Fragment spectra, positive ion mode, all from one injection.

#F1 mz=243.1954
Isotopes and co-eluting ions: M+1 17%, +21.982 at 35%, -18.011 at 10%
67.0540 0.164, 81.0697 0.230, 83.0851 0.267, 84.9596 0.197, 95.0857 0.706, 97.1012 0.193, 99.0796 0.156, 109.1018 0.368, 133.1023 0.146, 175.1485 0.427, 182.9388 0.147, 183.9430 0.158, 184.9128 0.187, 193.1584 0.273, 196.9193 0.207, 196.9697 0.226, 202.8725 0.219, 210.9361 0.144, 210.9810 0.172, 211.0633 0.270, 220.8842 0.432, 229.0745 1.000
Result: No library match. No confident formula. Small ions: 97.1012 C7H13+, 95.0857 C7H11+, 83.0851 C6H11+, 81.0697 C6H9+, 67.0540 C5H7+. Retention 13.1 min. CE 32.

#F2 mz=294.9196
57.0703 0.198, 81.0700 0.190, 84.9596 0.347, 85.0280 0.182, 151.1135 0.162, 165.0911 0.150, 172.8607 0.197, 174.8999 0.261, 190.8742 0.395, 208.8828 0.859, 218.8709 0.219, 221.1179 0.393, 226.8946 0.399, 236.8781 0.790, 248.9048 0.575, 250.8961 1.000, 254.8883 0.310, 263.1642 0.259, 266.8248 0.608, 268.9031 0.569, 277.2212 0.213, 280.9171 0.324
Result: Likely inorganic or metal-containing ion. Confidence 0.80. The spectrum may be mixed. Retention 13.1 min. CE 32.

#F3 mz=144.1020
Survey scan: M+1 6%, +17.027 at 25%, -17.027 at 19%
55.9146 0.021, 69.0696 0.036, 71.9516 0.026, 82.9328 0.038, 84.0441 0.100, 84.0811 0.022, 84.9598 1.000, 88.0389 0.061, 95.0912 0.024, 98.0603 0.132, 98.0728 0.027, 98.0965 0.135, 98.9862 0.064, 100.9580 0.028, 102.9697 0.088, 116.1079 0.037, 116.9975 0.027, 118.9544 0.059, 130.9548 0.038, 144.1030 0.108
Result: The ion is C7H14NO2+. Much of the strong signal is not assigned to this ion. Retention 13.1 min. CE 32.

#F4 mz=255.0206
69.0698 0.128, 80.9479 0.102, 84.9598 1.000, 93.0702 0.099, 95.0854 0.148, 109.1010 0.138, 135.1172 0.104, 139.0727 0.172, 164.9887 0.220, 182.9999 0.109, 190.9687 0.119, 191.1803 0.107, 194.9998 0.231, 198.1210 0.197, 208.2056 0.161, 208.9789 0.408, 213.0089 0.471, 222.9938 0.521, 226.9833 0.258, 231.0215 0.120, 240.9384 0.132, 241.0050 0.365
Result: Probably not a sample metabolite as such: calcium adduct ion, CaC6H15O6S+. Confidence 0.57. The spectrum may be mixed. Retention 13.1 min. CE 32.

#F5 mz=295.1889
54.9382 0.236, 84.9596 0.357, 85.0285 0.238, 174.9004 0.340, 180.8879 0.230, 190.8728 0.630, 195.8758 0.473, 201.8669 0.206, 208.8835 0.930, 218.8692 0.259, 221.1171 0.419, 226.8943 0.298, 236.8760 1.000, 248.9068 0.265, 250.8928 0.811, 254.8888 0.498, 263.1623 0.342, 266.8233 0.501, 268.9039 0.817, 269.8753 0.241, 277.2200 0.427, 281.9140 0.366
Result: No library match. No confident formula. Mass differences fit CH4O to 263.1623. Small ions: 85.0285 C4H5O2+. The spectrum may be mixed. Retention 13.1 min. CE 32.

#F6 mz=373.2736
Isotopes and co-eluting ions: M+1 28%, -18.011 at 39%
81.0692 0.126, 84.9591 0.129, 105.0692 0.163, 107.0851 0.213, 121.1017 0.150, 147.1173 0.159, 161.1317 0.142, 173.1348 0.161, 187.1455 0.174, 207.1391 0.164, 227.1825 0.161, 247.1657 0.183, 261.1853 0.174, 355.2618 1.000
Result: The ion is C24H37O3+. Retention 13.1 min. CE 32.

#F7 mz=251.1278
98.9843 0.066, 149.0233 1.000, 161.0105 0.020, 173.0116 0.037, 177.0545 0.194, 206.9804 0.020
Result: Ion C14H19O4+, likely [M+H]+ of C14H18O4; structure open. Likely class: Benzene and substituted derivatives. Confidence 0.98. The spectrum may be mixed. Retention 13.1 min. CE 32.
Possible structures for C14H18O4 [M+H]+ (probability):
7% 2-O-butyl 1-O-ethyl benzene-1,2-dicarboxylate, CCCCOC(=O)c1ccccc1C(=O)OCC
4% 1-O-ethyl 2-O-(2-methylpropyl) benzene-1,2-dicarboxylate, CCOC(=O)c1ccccc1C(=O)OCC(C)C
89% other
Peak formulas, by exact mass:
149.0233: C8H5O3+
177.0545: C10H9O3+ (C4H10O lost)

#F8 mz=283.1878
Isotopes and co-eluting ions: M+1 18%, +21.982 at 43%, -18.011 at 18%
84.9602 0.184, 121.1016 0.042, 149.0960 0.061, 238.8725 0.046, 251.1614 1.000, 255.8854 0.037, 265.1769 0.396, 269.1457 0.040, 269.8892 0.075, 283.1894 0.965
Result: Ion C14H28NaO4+, likely [M+Na]+ of C14H28O4; structure open. Confidence 0.74. Retention 13.1 min. CE 32.
Peak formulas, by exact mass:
121.1016: C9H13+
149.0960: C10H13O+
251.1614: C13H24NaO3+ (CH4O lost)
265.1769: C14H26NaO3+ (H2O lost)
283.1894: C14H28NaO4+ (precursor)

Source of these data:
Organism: Homo sapiens
Instrument: Thermo Q Exactive HF-X Orbitrap
Material: NIST SRM 1950 blood plasma
Run type: standard
Sample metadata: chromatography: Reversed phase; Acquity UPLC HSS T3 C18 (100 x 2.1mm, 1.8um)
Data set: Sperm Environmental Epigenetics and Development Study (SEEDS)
